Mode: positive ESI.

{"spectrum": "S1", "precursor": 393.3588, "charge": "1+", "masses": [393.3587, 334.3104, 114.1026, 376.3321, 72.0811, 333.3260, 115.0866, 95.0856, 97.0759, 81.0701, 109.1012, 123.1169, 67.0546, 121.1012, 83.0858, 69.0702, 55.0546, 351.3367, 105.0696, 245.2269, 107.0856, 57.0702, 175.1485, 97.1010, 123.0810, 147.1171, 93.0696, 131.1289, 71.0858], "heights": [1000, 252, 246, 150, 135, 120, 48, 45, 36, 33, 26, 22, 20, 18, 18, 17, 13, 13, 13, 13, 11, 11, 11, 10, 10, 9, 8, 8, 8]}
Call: Likely formula C23H44N4O ([M+H]+, ion C23H45N4O+). Observed at 385 s.
Peak formulas, by exact mass: 393.3587 = precursor | 376.3321 = C23H42N3O+ (loss of NH3) | 351.3367 = C22H43N2O+ (loss of CH2N2) | 334.3104 = C22H40NO+ (loss of CH5N3) | 333.3260 = C22H41N2+ (loss of CH4N2O) | 245.2269 = C18H29+ (loss of C5H16N4O) | 175.1485 = C13H19+ | 123.1169 = C9H15+ | 123.0810 = C8H11O+ | 121.1012 = C9H13+ | 115.0866 = C5H11N2O+ | 114.1026 = C5H12N3+ | 109.1012 = C8H13+ | 107.0856 = C8H11+ | 105.0696 = C8H9+ | 97.1010 = C7H13+ | 97.0759 = C5H9N2+ | 95.0856 = C7H11+ | 83.0858 = C6H11+ | 81.0701 = C6H9+ | 72.0811 = C4H10N+ | 69.0702 = C5H9+ | 67.0546 = C5H7+ | 57.0702 = C4H9+ | 55.0546 = C4H7+

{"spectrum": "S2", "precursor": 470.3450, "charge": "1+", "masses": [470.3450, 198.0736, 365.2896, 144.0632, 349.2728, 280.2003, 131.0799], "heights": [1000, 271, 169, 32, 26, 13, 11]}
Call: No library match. Candidate ion formulas, none certain: C24H49NNaO6+ (93% of fragment height). Observed at 390 s.

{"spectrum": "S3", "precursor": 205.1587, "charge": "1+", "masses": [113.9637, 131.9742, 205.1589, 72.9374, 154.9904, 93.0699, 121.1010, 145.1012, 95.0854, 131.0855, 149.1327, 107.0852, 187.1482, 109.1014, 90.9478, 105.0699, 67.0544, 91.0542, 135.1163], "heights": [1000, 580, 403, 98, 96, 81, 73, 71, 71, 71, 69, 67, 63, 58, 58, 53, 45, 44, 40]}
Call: The ion is C14H21O+. Some main peaks are unassigned, so the spectrum may be mixed. Observed at 412 s.

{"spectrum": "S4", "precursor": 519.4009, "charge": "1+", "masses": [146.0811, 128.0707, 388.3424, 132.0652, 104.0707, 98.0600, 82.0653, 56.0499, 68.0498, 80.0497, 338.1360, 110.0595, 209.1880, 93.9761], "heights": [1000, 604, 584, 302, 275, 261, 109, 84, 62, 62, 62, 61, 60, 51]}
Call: Tentative composition C27H55N2O7+. Another ion of the same compound would help confirm this. Observed at 412 s.
Peak formulas, by exact mass: 388.3424 = C22H46NO4+ (loss of C5H9NO3) | 146.0811 = C6H12NO3+ | 132.0652 = C5H10NO3+ | 128.0707 = C6H10NO2+ | 110.0595 = C6H8NO+ | 104.0707 = C4H10NO2+ | 98.0600 = C5H8NO+ | 82.0653 = C5H8N+ | 80.0497 = C5H6N+ | 68.0498 = C4H6N+ | 56.0499 = C3H6N+

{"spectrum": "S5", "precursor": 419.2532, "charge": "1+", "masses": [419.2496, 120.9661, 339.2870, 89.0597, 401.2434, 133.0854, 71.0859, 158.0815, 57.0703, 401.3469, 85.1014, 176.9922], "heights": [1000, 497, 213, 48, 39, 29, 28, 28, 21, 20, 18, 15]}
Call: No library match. No confident formula. Precursor loses HPO3 to 339.2870. Fragments with one fitting formula: 158.0815 C7H12NO3+, 89.0597 C4H9O2+, 71.0859 C5H11+. Observed at 418 s.

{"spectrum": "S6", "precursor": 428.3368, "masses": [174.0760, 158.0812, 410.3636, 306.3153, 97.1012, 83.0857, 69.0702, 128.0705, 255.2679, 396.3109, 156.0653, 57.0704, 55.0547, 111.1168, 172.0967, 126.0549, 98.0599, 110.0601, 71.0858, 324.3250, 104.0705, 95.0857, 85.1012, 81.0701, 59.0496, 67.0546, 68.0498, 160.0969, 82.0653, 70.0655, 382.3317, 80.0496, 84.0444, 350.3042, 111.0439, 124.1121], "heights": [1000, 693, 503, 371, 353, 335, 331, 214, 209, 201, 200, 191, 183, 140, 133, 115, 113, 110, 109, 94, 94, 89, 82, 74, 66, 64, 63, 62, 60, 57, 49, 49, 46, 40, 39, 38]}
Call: Tentative composition C24H46NO5+. Observed at 432 s.
Peak formulas, by exact mass: 396.3109 = C23H42NO4+ (loss of CH4O) | 382.3317 = C23H44NO3+ (loss of CH2O2) | 306.3153 = C21H40N+ (loss of C3H6O5) | 255.2679 = C17H35O+ (loss of C7H11NO4) | 174.0760 = C7H12NO4+ | 172.0967 = C8H14NO3+ | 160.0969 = C7H14NO3+ | 158.0812 = C7H12NO3+ | 156.0653 = C7H10NO3+ | 128.0705 = C6H10NO2+ | 126.0549 = C6H8NO2+ | 111.1168 = C8H15+ | 110.0601 = C6H8NO+ | 104.0705 = C4H10NO2+ | 98.0599 = C5H8NO+ | 97.1012 = C7H13+ | 95.0857 = C7H11+ | 85.1012 = C6H13+ | 84.0444 = C4H6NO+ | 83.0857 = C6H11+ | 82.0653 = C5H8N+ | 81.0701 = C6H9+ | 80.0496 = C5H6N+ | 71.0858 = C5H11+ | 70.0655 = C4H8N+ | 69.0702 = C5H9+ | 68.0498 = C4H6N+ | 67.0546 = C5H7+ | 59.0496 = C3H7O+ | 57.0704 = C4H9+ | 55.0547 = C4H7+

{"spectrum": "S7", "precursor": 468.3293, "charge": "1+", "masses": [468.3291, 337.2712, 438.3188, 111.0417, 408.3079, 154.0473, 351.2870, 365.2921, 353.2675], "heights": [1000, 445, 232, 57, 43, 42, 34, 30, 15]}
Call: Tentative composition C24H47NNaO6+. Observed at 432 s.
Peak formulas, by exact mass: 468.3291 = precursor | 438.3188 = C23H45NNaO5+ (loss of CH2O) | 408.3079 = C22H43NNaO4+ (loss of C2H4O2) | 351.2870 = C20H40NaO3+ (loss of C4H7NO3) | 337.2712 = C19H38NaO3+ (loss of C5H9NO3) | 154.0473 = C5H9NNaO3+ | 111.0417 = C4H8NaO2+

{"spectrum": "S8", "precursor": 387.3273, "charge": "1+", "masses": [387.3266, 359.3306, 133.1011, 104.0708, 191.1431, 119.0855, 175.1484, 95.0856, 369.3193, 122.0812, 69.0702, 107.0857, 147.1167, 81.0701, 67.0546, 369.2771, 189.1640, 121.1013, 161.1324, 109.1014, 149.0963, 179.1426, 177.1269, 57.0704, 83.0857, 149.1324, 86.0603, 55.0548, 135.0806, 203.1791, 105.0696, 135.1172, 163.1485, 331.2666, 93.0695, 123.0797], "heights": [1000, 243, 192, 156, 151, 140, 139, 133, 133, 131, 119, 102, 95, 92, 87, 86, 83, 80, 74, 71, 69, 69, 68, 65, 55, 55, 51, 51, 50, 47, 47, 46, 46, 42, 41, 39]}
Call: Tentative composition C26H43O2+. Observed at 440 s.
Peak formulas, by exact mass: 387.3266 = precursor | 359.3306 = C25H43O+ (loss of CO) | 203.1791 = C15H23+ (loss of C11H20O2) | 191.1431 = C13H19O+ (loss of C13H24O) | 189.1640 = C14H21+ (loss of C12H22O2) | 179.1426 = C12H19O+ | 177.1269 = C12H17O+ | 175.1484 = C13H19+ | 163.1485 = C12H19+ | 161.1324 = C12H17+ | 149.1324 = C11H17+ | 149.0963 = C10H13O+ | 147.1167 = C11H15+ | 135.1172 = C10H15+ | 135.0806 = C9H11O+ | 133.1011 = C10H13+ | 123.0797 = C8H11O+ | 121.1013 = C9H13+ | 119.0855 = C9H11+ | 109.1014 = C8H13+ | 107.0857 = C8H11+ | 105.0696 = C8H9+ | 95.0856 = C7H11+ | 93.0695 = C7H9+ | 83.0857 = C6H11+ | 81.0701 = C6H9+ | 69.0702 = C5H9+ | 67.0546 = C5H7+ | 57.0704 = C4H9+ | 55.0548 = C4H7+

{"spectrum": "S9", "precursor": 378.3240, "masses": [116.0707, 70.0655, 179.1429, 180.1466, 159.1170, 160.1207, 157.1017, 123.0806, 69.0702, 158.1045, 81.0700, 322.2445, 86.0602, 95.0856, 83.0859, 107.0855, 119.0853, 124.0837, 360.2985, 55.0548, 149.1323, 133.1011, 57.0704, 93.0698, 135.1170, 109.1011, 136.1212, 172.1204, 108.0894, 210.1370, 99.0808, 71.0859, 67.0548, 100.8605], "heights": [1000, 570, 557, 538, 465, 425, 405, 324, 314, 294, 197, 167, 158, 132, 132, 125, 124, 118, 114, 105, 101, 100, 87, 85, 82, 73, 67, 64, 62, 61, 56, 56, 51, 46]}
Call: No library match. No confident formula. Fragments with one fitting formula: 159.1170 C12H15+, 157.1017 C12H13+, 149.1323 C11H17+, 135.1170 C10H15+, 133.1011 C10H13+, 123.0806 C8H11O+, 119.0853 C9H11+, 116.0707 C5H10NO2+, 109.1011 C8H13+, 107.0855 C8H11+, 99.0808 C6H11O+, 95.0856 C7H11+, 93.0698 C7H9+, 86.0602 C4H8NO+, 83.0859 C6H11+, 81.0700 C6H9+, 71.0859 C5H11+, 70.0655 C4H8N+, 69.0702 C5H9+, 57.0704 C4H9+. Often a marker: 70.0655 (proline immonium); isomers are possible. Observed at 458 s.

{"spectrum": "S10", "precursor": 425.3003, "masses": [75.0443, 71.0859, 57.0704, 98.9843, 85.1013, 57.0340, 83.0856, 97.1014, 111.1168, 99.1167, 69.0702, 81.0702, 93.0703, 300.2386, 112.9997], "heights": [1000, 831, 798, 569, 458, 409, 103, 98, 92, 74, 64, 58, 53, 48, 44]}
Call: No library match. No confident formula. Fragments with one fitting formula: 111.1168 C8H15+, 99.1167 C7H15+, 97.1014 C7H13+, 93.0703 C7H9+, 85.1013 C6H13+, 83.0856 C6H11+, 81.0702 C6H9+, 75.0443 C3H7O2+, 71.0859 C5H11+, 69.0702 C5H9+, 57.0340 C3H5O+. Observed at 464 s.

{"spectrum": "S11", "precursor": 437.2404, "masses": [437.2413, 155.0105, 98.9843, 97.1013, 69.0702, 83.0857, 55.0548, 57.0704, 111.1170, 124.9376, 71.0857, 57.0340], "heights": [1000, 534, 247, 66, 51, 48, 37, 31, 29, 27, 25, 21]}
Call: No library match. No confident formula. Fragments with one fitting formula: 111.1170 C8H15+, 97.1013 C7H13+, 83.0857 C6H11+, 69.0702 C5H9+, 57.0704 C4H9+. Observed at 473 s.

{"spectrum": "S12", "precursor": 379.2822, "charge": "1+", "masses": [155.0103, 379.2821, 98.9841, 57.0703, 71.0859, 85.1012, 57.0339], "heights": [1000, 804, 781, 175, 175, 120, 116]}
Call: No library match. Candidate ion formulas, none certain: C21H40NaO4+ (85% of fragment height). Fragments with one fitting formula: 85.1012 C6H13+, 71.0859 C5H11+, 57.0703 C4H9+, 57.0339 C3H5O+. Observed at 498 s.

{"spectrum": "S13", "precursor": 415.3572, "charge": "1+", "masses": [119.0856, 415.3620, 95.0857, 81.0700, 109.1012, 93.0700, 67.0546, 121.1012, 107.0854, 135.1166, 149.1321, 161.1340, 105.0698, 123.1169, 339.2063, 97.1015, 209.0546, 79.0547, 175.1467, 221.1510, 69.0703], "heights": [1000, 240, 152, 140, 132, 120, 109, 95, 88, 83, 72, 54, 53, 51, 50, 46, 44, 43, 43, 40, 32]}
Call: Likely formula C28H46O2 ([M+H]+, ion C28H47O2+). Likely class: Steroids and steroid derivatives. Observed at 516 s.
Peak formulas, by exact mass: 415.3620 = precursor | 149.1321 = C11H17+ | 135.1166 = C10H15+ | 123.1169 = C9H15+ | 121.1012 = C9H13+ | 119.0856 = C9H11+ | 109.1012 = C8H13+ | 107.0854 = C8H11+ | 105.0698 = C8H9+ | 97.1015 = C7H13+ | 95.0857 = C7H11+ | 93.0700 = C7H9+ | 81.0700 = C6H9+ | 79.0547 = C6H7+ | 67.0546 = C5H7+
Possible structures for C28H46O2 [M+H]+ (probability): 7-Ketocampesterol, CC(C)C(C)CCC(C)C1CCC2C3C(=O)C=C4CC(O)CCC4(C)C3CCC12C, p=13% | CCC(CCCC1CCC2C3C(=O)C=C4CC(O)CCC4(C)C3CCC12C)C(C)C, p=9% | CC(CCCC(C)(C)C)C1CCC2C3C(=O)C=C4CC(O)CCC4(C)C3CCC12C, p=5% | CC(C)C(C)CCC(C)C1CCC2C3C(=O)C(=O)C4CCCCC4(C)C3CCC12C, p=3% | none of these, p=70%

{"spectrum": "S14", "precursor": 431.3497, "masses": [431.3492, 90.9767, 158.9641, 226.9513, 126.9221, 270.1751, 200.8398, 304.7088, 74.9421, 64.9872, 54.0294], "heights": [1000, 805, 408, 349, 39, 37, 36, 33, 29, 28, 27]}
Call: The ion is C26H48NaO3+. Another ion of the same compound would help confirm this. Some main peaks are unassigned, so the spectrum may be mixed. Observed at 545 s.

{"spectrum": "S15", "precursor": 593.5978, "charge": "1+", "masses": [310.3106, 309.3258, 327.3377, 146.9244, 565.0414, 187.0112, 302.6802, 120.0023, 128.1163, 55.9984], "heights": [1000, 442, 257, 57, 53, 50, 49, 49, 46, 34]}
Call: [M+H]+ of C38H76N2O2; probably CCCCCCCCCCCCCCCCCC(=O)NCCNC(=O)CCCCCCCCCCCCCCCCC or a near isomer. Likely class: Fatty Acyls. Observed at 659 s.
Peak formulas, by exact mass: 327.3377 = C20H43N2O+ | 310.3106 = C20H40NO+ | 309.3258 = C20H41N2+
Possible structures for C38H76N2O2 [M+H]+ (probability): CCCCCCCCCCCCCCCCCC(=O)NCCNC(=O)CCCCCCCCCCCCCCCCC, p=74% | none of these, p=26%

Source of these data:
Source given for the study: environmental samples
MS platform: Q Exactive
Preparation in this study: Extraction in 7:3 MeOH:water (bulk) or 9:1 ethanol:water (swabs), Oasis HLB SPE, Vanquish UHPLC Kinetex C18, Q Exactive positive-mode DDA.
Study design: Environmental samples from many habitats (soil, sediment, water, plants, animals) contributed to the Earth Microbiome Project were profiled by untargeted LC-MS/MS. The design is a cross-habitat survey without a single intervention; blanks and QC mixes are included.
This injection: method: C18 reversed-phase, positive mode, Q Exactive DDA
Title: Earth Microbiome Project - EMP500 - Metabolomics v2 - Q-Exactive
